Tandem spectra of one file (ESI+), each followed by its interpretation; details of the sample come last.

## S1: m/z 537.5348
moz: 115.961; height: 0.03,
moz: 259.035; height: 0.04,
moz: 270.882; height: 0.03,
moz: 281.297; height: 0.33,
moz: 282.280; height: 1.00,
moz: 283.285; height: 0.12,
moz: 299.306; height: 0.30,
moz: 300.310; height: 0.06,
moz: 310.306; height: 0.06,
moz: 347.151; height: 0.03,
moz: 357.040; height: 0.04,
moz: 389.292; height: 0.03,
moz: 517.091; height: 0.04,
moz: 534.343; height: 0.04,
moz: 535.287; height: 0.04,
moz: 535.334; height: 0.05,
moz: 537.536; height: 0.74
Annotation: The ion is C34H69N2O2+. This scan alone may not settle the call. Observed at 10.4 min.

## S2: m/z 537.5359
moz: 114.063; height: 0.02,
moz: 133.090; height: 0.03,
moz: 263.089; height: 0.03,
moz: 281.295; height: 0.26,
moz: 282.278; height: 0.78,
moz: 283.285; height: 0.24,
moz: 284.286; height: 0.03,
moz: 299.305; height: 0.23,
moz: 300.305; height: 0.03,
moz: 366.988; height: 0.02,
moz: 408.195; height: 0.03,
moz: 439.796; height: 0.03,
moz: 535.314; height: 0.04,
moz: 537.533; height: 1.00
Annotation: [M+H]+ of C34H68N2O2; a weak lead is N-[2-(hexadecanoylamino)ethyl]hexadecanamide, CCCCCCCCCCCCCCCC(=O)NCCNC(=O)CCCCCCCCCCCCCCC or something close to it. This scan alone may not settle the call. Observed at 10.4 min.
Annotated peaks: 281.295 C18H37N2+ | 282.278 C18H36NO+ | 299.305 C18H39N2O+ | 537.533 C34H69N2O2+ (precursor)
Chance of each structure for C34H68N2O2 [M+H]+: N-[2-(hexadecanoylamino)ethyl]hexadecanamide, CCCCCCCCCCCCCCCC(=O)NCCNC(=O)CCCCCCCCCCCCCCC: 70% | not listed: 30%

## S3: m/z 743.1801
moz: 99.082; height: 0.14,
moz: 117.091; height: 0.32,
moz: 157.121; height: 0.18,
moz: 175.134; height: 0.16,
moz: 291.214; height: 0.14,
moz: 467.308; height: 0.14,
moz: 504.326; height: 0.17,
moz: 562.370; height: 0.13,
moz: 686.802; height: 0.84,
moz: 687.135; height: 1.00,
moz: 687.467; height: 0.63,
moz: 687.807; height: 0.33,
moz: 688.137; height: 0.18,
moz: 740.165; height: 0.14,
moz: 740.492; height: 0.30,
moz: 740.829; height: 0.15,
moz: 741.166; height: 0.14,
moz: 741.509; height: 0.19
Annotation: Low-mass fragments fit 117.091 C6H13O2+. Observed at 9.8 min.

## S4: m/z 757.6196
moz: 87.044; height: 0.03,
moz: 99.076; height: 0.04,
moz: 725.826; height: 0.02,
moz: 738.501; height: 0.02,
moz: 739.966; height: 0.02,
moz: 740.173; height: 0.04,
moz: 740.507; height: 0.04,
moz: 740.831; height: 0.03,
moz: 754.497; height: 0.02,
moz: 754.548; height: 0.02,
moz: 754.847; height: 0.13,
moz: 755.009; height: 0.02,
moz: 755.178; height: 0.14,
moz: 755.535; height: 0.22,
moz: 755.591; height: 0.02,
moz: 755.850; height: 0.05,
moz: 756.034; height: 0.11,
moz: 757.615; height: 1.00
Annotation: Ion formula probably C43H86N2O6P+. This scan alone may not settle the call. Observed at 10.3 min.

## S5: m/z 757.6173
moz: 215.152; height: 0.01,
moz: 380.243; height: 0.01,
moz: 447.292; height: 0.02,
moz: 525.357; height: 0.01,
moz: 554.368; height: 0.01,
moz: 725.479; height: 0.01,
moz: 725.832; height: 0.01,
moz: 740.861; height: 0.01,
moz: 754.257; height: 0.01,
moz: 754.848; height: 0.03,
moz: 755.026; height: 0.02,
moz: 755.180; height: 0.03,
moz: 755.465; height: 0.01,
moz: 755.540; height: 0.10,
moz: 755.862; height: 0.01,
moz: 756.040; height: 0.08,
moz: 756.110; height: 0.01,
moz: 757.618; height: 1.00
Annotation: Ion formula probably C43H86N2O6P+. This scan alone may not settle the call. Observed at 10.3 min.

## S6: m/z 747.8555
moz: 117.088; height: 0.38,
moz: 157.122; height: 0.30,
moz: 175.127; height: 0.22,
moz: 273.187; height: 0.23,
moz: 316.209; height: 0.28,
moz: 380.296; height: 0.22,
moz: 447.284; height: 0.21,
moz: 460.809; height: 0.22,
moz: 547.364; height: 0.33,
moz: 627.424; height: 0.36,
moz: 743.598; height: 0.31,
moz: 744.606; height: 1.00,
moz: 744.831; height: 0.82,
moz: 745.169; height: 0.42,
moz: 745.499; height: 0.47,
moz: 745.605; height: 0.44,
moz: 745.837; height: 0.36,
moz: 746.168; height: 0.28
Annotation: Low-mass fragments fit 157.122 C9H17O2+. Observed at 10.0 min.

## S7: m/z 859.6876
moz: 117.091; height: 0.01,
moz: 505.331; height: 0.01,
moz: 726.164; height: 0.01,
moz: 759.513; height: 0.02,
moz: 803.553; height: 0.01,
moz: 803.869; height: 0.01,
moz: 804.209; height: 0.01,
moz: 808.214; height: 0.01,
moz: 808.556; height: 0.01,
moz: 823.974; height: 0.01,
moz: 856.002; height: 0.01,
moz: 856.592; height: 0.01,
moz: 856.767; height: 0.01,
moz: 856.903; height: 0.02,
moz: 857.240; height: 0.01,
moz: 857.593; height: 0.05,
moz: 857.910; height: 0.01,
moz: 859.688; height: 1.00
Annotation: Low-mass fragments fit 117.091 C6H13O2+. Observed at 10.4 min.

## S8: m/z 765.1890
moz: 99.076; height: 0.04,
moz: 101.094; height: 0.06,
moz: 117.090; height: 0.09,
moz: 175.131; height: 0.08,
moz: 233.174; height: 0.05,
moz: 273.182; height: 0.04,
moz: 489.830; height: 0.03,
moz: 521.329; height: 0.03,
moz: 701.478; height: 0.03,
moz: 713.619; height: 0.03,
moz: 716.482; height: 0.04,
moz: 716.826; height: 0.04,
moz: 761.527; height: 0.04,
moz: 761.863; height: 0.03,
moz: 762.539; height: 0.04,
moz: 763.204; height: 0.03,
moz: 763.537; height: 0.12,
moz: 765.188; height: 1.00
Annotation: Ion formula probably C32H38NaO20+. This scan alone may not settle the call. Observed at 9.6 min.

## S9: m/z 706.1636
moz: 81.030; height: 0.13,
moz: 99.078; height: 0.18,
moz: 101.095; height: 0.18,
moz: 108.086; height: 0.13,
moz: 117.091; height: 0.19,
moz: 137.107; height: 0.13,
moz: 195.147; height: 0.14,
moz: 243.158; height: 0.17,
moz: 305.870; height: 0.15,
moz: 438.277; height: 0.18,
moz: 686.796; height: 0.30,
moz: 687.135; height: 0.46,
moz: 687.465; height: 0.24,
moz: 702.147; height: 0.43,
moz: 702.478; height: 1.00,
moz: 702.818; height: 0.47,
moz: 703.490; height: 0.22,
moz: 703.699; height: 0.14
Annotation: Low-mass fragments fit 137.107 C8H13N2+, 117.091 C6H13O2+. Observed at 9.9 min.

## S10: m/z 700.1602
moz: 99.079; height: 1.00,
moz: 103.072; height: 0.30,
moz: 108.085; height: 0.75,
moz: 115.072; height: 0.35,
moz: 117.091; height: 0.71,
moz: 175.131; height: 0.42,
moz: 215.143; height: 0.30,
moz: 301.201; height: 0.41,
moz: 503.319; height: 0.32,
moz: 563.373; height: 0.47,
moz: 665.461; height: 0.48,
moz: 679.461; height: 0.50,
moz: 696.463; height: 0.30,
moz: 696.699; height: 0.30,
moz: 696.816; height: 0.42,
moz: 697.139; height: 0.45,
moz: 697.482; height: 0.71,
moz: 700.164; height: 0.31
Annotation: Low-mass fragments fit 117.091 C6H13O2+. Observed at 9.7 min.

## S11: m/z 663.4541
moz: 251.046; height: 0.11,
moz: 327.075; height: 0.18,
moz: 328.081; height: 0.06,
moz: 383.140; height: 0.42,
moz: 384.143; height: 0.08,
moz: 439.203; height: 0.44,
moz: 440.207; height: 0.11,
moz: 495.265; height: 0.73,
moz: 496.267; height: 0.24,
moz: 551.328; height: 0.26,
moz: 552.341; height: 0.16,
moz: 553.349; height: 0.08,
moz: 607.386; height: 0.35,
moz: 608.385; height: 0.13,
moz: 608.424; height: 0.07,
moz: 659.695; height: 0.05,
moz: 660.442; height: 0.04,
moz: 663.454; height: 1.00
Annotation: Likely Tris(2,4-di-tert-butylphenyl)phosphate, CC(C)(C)c1ccc(OP(=O)(Oc2ccc(C(C)(C)C)cc2C(C)(C)C)Oc2ccc(C(C)(C)C)cc2C(C)(C)C)c(C(C)(C)C)c1 (C42H63O4P, [M+H]+). Observed at 10.1 min.
Annotated peaks: 251.046 C12H12O4P+ | 383.140 C22H24O4P+ | 439.203 C26H32O4P+ | 495.265 C30H40O4P+ | 551.328 C34H48O4P+ | 663.454 C42H64O4P+ (precursor)
Chance of each structure for C42H63O4P [M+H]+: Tris(2,4-di-tert-butylphenyl)phosphate, CC(C)(C)c1ccc(OP(=O)(Oc2ccc(C(C)(C)C)cc2C(C)(C)C)Oc2ccc(C(C)(C)C)cc2C(C)(C)C)c(C(C)(C)C)c1: 80% | not listed: 20%

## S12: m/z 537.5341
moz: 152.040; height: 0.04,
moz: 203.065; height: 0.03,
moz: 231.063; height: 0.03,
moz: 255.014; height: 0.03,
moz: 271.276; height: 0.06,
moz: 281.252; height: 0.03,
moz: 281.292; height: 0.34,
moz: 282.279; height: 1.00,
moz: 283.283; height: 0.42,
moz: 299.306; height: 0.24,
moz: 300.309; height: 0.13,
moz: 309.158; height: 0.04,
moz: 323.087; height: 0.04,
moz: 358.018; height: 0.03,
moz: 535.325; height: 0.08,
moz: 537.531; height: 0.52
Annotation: [M+H]+ of C34H68N2O2; a weak lead is N-[2-(hexadecanoylamino)ethyl]hexadecanamide, CCCCCCCCCCCCCCCC(=O)NCCNC(=O)CCCCCCCCCCCCCCC or something close to it. This scan alone may not settle the call. Observed at 10.4 min.
Annotated peaks: 282.279 C18H36NO+ | 299.306 C18H39N2O+ | 537.531 C34H69N2O2+ (precursor)
Chance of each structure for C34H68N2O2 [M+H]+: N-[2-(hexadecanoylamino)ethyl]hexadecanamide, CCCCCCCCCCCCCCCC(=O)NCCNC(=O)CCCCCCCCCCCCCCC: 70% | not listed: 30%

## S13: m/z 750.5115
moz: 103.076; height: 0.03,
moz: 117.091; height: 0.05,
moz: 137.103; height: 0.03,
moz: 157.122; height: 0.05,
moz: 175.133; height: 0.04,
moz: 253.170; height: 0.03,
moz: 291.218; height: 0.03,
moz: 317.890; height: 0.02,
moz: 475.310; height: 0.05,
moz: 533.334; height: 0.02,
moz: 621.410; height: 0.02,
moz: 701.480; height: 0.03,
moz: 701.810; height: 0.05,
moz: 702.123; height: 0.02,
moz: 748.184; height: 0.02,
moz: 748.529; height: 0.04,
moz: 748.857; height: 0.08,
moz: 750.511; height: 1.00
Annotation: Low-mass fragments fit 157.122 C9H17O2+, 117.091 C6H13O2+, 103.076 C5H11O2+. Observed at 9.7 min.

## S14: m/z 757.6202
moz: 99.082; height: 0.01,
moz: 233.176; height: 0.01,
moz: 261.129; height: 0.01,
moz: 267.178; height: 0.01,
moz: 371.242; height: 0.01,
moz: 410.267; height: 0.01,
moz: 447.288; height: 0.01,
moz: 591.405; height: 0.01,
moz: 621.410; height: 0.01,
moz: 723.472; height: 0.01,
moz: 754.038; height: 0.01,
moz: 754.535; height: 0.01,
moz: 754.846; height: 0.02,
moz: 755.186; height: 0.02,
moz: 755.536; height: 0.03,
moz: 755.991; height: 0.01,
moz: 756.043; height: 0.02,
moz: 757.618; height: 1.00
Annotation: Ion formula probably C43H86N2O6P+. This scan alone may not settle the call. Observed at 10.4 min.

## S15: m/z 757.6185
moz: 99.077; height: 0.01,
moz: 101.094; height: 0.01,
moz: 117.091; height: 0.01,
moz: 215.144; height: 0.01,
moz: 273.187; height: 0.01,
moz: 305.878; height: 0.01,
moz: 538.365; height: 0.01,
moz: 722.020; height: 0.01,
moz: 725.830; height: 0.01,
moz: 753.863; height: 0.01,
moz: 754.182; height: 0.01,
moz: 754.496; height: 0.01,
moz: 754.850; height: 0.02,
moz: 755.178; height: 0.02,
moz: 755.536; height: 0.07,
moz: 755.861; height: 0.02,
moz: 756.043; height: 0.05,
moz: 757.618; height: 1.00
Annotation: Ion formula probably C43H86N2O6P+. This scan alone may not settle the call. Observed at 10.3 min.
